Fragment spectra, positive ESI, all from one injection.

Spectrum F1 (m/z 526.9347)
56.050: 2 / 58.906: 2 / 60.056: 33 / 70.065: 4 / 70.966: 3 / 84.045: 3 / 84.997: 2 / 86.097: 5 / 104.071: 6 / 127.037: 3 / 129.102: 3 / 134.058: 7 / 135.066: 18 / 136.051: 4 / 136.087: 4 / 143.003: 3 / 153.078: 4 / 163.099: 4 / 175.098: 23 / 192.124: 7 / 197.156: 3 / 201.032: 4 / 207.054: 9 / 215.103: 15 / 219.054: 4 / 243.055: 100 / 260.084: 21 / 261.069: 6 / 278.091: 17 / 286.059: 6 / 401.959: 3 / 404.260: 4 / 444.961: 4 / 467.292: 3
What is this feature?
Ion C13H17Br2N6O5S+, likely [M+H]+ of C13H16Br2N6O5S; structure open. Likely class: Carboxylic acids and derivatives. Estimated probability 0.88. Observed at 3.0 min.
Chance of each structure for C13H16Br2N6O5S [M+H]+: 27% tauroacidin A, NC1=NC(=CC(O)CNC(=O)c2cc(Br)c(Br)[nH]2)C(NCCS(=O)(=O)O)=N1 | 15% N=C1N=C(NCCS(=O)(=O)O)C(O)(C=CCNC(=O)c2cc(Br)c(Br)[nH]2)N1 | 58% none of these
Peak assignments: m/z 444.961 C13H15Br2N6O2+ (H2O3S lost) | m/z 278.091 C8H16N5O4S+ | m/z 260.084 C11H12N6S+• | m/z 243.055 C8H11N4O3S+ | m/z 219.054 C6H11N4O3S+ | m/z 215.103 C9H15N2O4+ | m/z 192.124 C9H14N5+ | m/z 175.098 C9H11N4+ | m/z 136.087 C7H10N3+ | m/z 135.066 C6H7N4+ | m/z 104.071 C4H10NO2+ | m/z 86.097 C5H12N+

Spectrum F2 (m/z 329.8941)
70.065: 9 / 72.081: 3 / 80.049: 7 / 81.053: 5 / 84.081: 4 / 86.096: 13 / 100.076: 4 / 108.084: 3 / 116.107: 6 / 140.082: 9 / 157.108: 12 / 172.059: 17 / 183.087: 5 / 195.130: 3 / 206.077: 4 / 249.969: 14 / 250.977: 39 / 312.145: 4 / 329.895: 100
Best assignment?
Low-mass fragments fit 116.107 C6H14NO+, 100.076 C5H10NO+, 86.096 C5H12N+, 84.081 C5H10N+, 80.049 C5H6N+, 72.081 C4H10N+, 70.065 C4H8N+. Possible markers: 86.096 (leucine or isoleucine immonium), 70.065 (proline immonium). No confident formula. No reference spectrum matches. Observed at 2.6 min.

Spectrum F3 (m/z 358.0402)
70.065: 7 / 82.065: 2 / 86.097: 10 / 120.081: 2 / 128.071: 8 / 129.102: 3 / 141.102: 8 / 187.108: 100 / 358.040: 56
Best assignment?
Low-mass fragments fit 141.102 C7H13N2O+, 128.071 C6H10NO2+, 86.097 C5H12N+, 70.065 C4H8N+. Formula candidates: C13H17BrN3O4+ (94% of fragment height). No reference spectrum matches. Observed at 2.9 min.

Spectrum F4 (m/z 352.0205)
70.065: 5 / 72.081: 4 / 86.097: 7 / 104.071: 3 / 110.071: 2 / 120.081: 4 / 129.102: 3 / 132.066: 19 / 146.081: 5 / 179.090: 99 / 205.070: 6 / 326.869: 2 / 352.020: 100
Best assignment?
Low-mass fragments fit 132.066 C5H10NO3+, 86.097 C5H12N+, 70.065 C4H8N+. No confident formula. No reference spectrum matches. Observed at 2.5 min.

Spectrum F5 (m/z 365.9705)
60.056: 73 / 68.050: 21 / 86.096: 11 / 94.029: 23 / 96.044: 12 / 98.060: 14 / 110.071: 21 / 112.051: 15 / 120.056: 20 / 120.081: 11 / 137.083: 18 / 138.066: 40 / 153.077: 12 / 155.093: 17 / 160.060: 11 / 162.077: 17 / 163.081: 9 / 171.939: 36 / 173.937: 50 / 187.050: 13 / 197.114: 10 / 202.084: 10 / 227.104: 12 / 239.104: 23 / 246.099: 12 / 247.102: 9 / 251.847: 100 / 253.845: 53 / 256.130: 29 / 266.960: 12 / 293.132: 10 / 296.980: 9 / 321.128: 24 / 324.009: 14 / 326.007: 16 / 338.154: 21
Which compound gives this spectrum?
Low-mass fragments fit 162.077 C7H8N5+, 160.060 C6H10NO4+, 155.093 C6H11N4O+, 153.077 C6H9N4O+, 138.066 C6H8N3O+, 137.083 C6H9N4+, 120.081 C8H10N+, 120.056 C6H6N3+, 112.051 C4H6N3O+, 110.071 C5H8N3+, 98.060 C5H8NO+, 96.044 C5H6NO+, 94.029 C5H4NO+, 86.096 C5H12N+, 68.050 C4H6N+. Possible markers: 110.071 (histidine immonium). No confident formula. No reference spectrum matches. Observed at 3.3 min.

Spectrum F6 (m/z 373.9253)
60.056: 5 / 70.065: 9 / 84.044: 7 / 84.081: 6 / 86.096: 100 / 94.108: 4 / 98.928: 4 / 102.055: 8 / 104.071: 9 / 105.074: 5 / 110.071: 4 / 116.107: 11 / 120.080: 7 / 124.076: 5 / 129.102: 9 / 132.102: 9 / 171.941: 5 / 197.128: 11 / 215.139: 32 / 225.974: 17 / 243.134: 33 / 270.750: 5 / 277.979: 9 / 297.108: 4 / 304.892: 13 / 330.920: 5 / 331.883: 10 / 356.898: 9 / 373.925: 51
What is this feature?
Low-mass fragments fit 132.102 C6H14NO2+, 129.102 C6H13N2O+, 124.076 C7H10NO+, 120.080 C8H10N+, 116.107 C6H14NO+, 104.071 C4H10NO2+, 102.055 C4H8NO2+, 86.096 C5H12N+, 84.081 C5H10N+, 84.044 C4H6NO+, 70.065 C4H8N+. Possible markers: 86.096 (leucine or isoleucine immonium). No confident formula. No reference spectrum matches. Observed at 2.9 min.

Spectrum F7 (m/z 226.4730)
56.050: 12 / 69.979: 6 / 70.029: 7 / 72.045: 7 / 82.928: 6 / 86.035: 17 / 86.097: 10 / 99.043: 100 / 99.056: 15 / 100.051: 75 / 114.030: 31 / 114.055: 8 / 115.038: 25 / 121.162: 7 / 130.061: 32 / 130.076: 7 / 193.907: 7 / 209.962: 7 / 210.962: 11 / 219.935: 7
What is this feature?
No confident formula. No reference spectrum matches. Observed at 2.7 min.

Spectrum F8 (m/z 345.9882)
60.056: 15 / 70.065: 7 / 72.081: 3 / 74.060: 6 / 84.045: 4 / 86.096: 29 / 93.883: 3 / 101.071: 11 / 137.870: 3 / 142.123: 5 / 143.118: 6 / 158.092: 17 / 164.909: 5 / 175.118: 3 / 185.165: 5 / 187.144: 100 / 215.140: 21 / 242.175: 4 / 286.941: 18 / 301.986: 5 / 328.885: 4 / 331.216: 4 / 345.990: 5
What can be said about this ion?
Low-mass fragments fit 143.118 C7H15N2O+, 101.071 C4H9N2O+, 86.096 C5H12N+, 74.060 C3H8NO+, 70.065 C4H8N+. Possible markers: 86.096 (leucine or isoleucine immonium). No confident formula. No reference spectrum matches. Observed at 2.6 min.

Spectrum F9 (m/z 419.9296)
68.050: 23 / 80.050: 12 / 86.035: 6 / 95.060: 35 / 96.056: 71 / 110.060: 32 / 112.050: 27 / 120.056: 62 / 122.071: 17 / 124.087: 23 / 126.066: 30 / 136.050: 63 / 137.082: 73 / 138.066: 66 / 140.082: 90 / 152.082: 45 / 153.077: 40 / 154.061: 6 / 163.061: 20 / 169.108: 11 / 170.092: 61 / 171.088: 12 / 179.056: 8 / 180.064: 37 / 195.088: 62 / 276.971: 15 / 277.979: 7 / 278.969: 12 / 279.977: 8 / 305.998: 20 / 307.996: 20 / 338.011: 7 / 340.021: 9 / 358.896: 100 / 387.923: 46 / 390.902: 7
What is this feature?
Low-mass fragments fit 171.088 C6H11N4O2+, 170.092 C7H12N3O2+, 169.108 C7H13N4O+, 154.061 C6H8N3O2+, 153.077 C6H9N4O+, 152.082 C7H10N3O+, 140.082 C6H10N3O+, 138.066 C6H8N3O+, 137.082 C6H9N4+, 126.066 C5H8N3O+, 124.087 C6H10N3+, 122.071 C6H8N3+, 120.056 C6H6N3+, 112.050 C4H6N3O+, 110.060 C6H8NO+, 96.056 C4H6N3+, 95.060 C5H7N2+, 80.050 C5H6N+, 68.050 C4H6N+. No confident formula. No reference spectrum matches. Observed at 3.0 min.

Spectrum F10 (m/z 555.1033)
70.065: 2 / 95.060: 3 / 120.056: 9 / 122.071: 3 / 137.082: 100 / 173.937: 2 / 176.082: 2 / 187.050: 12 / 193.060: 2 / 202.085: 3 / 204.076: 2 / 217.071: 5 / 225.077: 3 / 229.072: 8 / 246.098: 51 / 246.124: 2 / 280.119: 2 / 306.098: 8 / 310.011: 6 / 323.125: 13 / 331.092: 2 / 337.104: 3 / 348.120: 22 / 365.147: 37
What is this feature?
Best ion formula, uncertain: C22H22BrN10O3+. What was isolated is the M+2 isotope of that ion. Estimated probability 0.70. Observed at 3.3 min.

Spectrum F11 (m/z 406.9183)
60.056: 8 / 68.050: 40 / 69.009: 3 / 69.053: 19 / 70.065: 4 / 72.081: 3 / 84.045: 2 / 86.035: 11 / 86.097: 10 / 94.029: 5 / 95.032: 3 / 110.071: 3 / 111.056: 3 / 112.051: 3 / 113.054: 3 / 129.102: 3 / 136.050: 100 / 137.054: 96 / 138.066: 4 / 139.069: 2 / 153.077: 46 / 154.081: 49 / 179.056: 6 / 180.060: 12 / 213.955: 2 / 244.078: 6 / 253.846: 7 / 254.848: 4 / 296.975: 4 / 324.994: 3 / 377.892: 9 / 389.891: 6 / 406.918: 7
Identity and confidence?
Low-mass fragments fit 153.077 C6H9N4O+, 94.029 C5H4NO+, 86.097 C5H12N+, 68.050 C4H6N+. No confident formula. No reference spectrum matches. Observed at 3.0 min.

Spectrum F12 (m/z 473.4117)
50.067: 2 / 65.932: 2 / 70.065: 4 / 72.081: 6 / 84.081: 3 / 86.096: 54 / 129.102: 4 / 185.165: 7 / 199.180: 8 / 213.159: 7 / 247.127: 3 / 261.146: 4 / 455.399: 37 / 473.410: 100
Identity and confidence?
Best ion formula, uncertain: C30H53N2O2+. This scan alone may not settle the call. Estimated probability 0.54. Observed at 2.7 min.
Peak assignments: m/z 473.410 C30H53N2O2+ (precursor) | m/z 455.399 C30H51N2O+ (H2O lost) | m/z 213.159 C11H21N2O2+ | m/z 199.180 C11H23N2O+ | m/z 185.165 C10H21N2O+ | m/z 129.102 C6H13N2O+ | m/z 86.096 C5H12N+ | m/z 84.081 C5H10N+ | m/z 72.081 C4H10N+ | m/z 70.065 C4H8N+

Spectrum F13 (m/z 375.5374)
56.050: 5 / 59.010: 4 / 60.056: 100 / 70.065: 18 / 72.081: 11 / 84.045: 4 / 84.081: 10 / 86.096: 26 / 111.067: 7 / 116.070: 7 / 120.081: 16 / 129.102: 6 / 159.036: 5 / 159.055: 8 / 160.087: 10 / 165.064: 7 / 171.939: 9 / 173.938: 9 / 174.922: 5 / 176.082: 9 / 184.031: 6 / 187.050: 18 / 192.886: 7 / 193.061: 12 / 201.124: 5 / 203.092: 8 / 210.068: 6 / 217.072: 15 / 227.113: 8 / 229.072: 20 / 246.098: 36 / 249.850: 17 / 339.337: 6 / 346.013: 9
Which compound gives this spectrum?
Low-mass fragments fit 160.087 C9H10N3+, 129.102 C6H13N2O+, 120.081 C8H10N+, 116.070 C5H10NO2+, 111.067 C4H7N4+, 86.096 C5H12N+, 84.081 C5H10N+, 72.081 C4H10N+, 70.065 C4H8N+. Possible markers: 120.081 (phenylalanine immonium), 86.096 (leucine or isoleucine immonium), 70.065 (proline immonium). No confident formula. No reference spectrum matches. Observed at 3.0 min.

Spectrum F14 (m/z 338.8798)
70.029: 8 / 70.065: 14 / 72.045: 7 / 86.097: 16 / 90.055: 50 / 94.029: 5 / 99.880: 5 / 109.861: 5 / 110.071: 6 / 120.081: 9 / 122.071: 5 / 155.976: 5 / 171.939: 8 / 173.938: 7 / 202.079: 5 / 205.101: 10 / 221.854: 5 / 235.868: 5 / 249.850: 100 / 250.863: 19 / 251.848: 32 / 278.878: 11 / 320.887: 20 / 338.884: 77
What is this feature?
Low-mass fragments fit 122.071 C6H8N3+, 120.081 C8H10N+, 110.071 C5H8N3+, 94.029 C5H4NO+, 90.055 C3H8NO2+, 86.097 C5H12N+, 72.045 C3H6NO+, 70.065 C4H8N+, 70.029 C3H4NO+. Possible markers: 86.097 (leucine or isoleucine immonium). No confident formula. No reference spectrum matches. Observed at 2.8 min.

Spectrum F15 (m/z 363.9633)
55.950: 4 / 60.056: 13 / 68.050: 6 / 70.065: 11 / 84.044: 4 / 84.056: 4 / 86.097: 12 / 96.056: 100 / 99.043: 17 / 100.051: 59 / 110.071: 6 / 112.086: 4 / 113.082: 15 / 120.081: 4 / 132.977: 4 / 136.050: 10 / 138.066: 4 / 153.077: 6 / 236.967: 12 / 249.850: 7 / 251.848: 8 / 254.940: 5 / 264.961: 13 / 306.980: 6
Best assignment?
Low-mass fragments fit 153.077 C6H9N4O+, 113.082 C4H9N4+, 110.071 C5H8N3+, 100.051 C3H6N3O+, 96.056 C4H6N3+, 86.097 C5H12N+, 70.065 C4H8N+, 68.050 C4H6N+. No confident formula. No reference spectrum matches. Observed at 3.0 min.

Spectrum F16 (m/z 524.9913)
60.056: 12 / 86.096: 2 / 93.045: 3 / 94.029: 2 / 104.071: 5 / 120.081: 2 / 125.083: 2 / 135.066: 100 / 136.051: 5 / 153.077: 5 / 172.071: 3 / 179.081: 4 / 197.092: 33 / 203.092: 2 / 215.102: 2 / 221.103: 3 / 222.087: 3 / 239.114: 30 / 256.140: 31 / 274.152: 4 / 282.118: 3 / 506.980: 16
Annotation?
Mass differences fit H2O to 506.980. Low-mass fragments fit 135.066 C6H7N4+. No confident formula. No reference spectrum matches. Observed at 2.8 min.

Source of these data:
Source given for the study: environmental samples
Instrument: Q Exactive
Method: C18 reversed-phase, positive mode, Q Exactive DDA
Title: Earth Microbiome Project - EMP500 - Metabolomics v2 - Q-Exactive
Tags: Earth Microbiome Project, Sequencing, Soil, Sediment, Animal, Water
